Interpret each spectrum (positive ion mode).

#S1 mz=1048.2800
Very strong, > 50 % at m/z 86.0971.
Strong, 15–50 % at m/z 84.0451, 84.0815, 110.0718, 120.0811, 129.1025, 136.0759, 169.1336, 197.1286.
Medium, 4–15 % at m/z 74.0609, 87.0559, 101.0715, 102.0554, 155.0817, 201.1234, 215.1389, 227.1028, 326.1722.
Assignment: Fragments with one fitting formula: 155.0817 C7H11N2O2+, 136.0759 C8H10NO+, 102.0554 C4H8NO2+, 101.0715 C4H9N2O+, 87.0559 C3H7N2O+, 86.0971 C5H12N+, 84.0815 C5H10N+, 84.0451 C4H6NO+, 74.0609 C3H8NO+. tR 8.6 min.

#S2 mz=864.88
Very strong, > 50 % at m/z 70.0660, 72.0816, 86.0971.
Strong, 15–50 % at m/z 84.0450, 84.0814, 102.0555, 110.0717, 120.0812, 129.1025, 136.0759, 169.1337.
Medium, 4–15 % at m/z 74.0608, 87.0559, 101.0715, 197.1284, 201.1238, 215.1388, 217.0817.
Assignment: Fragments with one fitting formula: 110.0717 C5H8N3+, 102.0555 C4H8NO2+, 101.0715 C4H9N2O+, 87.0559 C3H7N2O+, 86.0971 C5H12N+, 84.0814 C5H10N+, 84.0450 C4H6NO+, 74.0608 C3H8NO+, 72.0816 C4H10N+, 70.0660 C4H8N+. tR 8.6 min.

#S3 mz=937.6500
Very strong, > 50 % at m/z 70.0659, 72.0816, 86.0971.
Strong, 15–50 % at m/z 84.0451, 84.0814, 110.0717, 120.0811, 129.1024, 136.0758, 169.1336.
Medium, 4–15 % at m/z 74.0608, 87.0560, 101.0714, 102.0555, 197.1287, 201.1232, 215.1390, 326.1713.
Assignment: Fragments with one fitting formula: 110.0717 C5H8N3+, 102.0555 C4H8NO2+, 101.0714 C4H9N2O+, 87.0560 C3H7N2O+, 86.0971 C5H12N+, 84.0814 C5H10N+, 84.0451 C4H6NO+, 74.0608 C3H8NO+, 72.0816 C4H10N+, 70.0659 C4H8N+. tR 8.5 min.

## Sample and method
Sample origin: Nostoc punctiforme
Instrument: Q Exactive
Preparation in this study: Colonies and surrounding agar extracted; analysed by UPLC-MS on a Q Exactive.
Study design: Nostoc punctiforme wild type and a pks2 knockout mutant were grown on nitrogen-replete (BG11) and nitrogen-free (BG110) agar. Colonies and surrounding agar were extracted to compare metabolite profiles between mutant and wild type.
Run details: strain: ATCC 29133 (PCC 73102); genotype: pks2 knockout
Title: Nostoc punctiforme ATCC 29133
Accession: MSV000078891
